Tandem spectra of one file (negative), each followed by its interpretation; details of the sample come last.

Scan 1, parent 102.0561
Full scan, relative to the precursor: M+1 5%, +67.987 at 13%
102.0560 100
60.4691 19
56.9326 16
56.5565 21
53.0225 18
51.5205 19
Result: The ion is C4H8NO2-. Possibly formed in the source. tR 1069 s. Energy setting: 37.

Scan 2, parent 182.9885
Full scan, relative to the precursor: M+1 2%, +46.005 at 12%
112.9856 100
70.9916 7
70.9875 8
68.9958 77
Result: Likely inorganic or metal-containing ion. (p = 0.80). tR 1070 s. Energy setting: 37.

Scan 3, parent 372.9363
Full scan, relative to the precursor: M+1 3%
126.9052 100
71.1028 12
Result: Likely inorganic or metal-containing ion. (p = 0.65). tR 1070 s. Energy setting: 37.

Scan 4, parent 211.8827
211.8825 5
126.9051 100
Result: Likely inorganic or metal-containing ion. (p = 0.65). tR 1075 s. Energy setting: 37.

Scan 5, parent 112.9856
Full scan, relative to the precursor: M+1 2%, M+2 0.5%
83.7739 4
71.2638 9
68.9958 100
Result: The ion is C2F3O2-. Likely class: Carboxylic acids and derivatives. Possibly formed in the source. (p = 0.99). tR 1091 s. Energy setting: 37.
Peak assignments: 68.9958 CF3- loss of CO2

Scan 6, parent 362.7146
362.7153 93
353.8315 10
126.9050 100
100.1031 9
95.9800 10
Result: Likely inorganic or metal-containing ion. (p = 0.65). tR 1091 s. Energy setting: 37.

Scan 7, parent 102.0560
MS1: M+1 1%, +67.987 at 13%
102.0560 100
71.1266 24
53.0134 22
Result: The ion is C4H8NO2-. Possibly formed in the source. tR 1094 s. Energy setting: 37.

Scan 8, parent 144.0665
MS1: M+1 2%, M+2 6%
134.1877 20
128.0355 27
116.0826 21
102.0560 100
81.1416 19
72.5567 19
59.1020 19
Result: C6H10NO3-; most likely C6H11NO3 as [M-H]-. No structure assigned. (p = 0.89). tR 1097 s. Energy setting: 37.
Structure candidates for C6H11NO3 [M-H]-, most likely first: 0.34 4-acetamidobutanoate, CC(=O)NCCCC(=O)O | 0.14 2-acetamidobutanoic acid, CCC(NC(C)=O)C(=O)O | 0.03 N-acetyl-2-methylalanine, CC(=O)NC(C)(C)C(=O)O | 0.49 other
Peak assignments: 102.0560 C4H8NO2- loss of C2H2O | 128.0355 C5H6NO3- loss of CH4

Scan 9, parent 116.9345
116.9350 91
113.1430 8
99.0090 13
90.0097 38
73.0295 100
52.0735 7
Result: Unknown. The spectrum may be mixed. tR 1097 s. Energy setting: 37.

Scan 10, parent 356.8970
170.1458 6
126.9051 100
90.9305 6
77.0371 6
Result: Likely inorganic or metal-containing ion. (p = 0.65). tR 1099 s. Energy setting: 37.

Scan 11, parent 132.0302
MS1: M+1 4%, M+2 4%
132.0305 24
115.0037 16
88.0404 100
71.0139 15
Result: Likely Aspartic acid, NC(CC(=O)O)C(=O)O or a close isomer (C4H7NO4, [M-H]-). (p = 0.88). tR 1108 s. Energy setting: 37.
Structure candidates for C4H7NO4 [M-H]-, most likely first: 0.49 Aspartic acid, NC(CC(=O)O)C(=O)O | 0.51 other
Peak assignments: 71.0139 C3H3O2- loss of CH3NO2 | 88.0404 C3H6NO2- loss of CO2 | 115.0037 C4H3O4- loss of NH3 | 132.0305 C4H6NO4- (precursor)

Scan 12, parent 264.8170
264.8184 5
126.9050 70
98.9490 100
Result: Likely inorganic or metal-containing ion. (p = 0.65). tR 1114 s. Energy setting: 37.

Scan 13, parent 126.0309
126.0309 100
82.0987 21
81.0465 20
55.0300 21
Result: C4H4N3O2-; most likely C4H5N3O2 as [M-H]-. No structure assigned. tR 1115 s. Energy setting: 37.

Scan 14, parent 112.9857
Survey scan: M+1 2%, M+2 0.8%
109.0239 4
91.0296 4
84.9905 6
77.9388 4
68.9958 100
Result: Tentative composition C2F3O2-. Possibly formed in the source. (p = 0.75). tR 1115 s. Energy setting: 37.
Peak assignments: 68.9958 CF3- loss of CO2 | 84.9905 CF3O- loss of CO

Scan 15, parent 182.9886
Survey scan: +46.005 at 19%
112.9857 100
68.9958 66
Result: Tentative composition C3HF6O2-. (p = 0.78). tR 1119 s. Energy setting: 37.
Peak assignments: 68.9958 CF3- | 112.9857 C2F3O2- loss of CHF3

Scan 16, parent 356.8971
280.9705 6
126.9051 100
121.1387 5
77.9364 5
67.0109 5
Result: Likely inorganic or metal-containing ion. (p = 0.65). tR 1124 s. Energy setting: 37.

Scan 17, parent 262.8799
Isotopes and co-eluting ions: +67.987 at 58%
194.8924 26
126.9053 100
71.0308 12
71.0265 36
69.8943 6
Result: Likely inorganic or metal-containing ion. (p = 0.80). tR 1130 s. Energy setting: 37.

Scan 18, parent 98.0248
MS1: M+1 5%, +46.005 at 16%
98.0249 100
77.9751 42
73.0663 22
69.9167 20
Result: The ion is C4H4NO2-. tR 1134 s. Energy setting: 37.

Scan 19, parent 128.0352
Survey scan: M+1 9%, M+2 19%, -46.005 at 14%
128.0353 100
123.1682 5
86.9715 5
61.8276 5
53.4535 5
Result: Tentative composition C5H6NO3-. Another ion of the same compound would help confirm this. tR 1136 s. Energy setting: 37.

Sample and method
Source: Mus musculus
MS platform: Thermo Q Exactive Plus Orbitrap
Study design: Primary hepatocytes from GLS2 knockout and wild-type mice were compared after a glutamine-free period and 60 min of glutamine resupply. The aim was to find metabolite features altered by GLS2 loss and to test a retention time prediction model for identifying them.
Genotype: GLS2 knockout
Time: 60 min after glutamine
Material: primary hepatocytes
Treatment: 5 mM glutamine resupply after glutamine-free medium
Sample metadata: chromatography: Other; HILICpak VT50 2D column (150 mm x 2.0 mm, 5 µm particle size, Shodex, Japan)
Title: GLS2KO vs WT mouse hepatocytes
Accession: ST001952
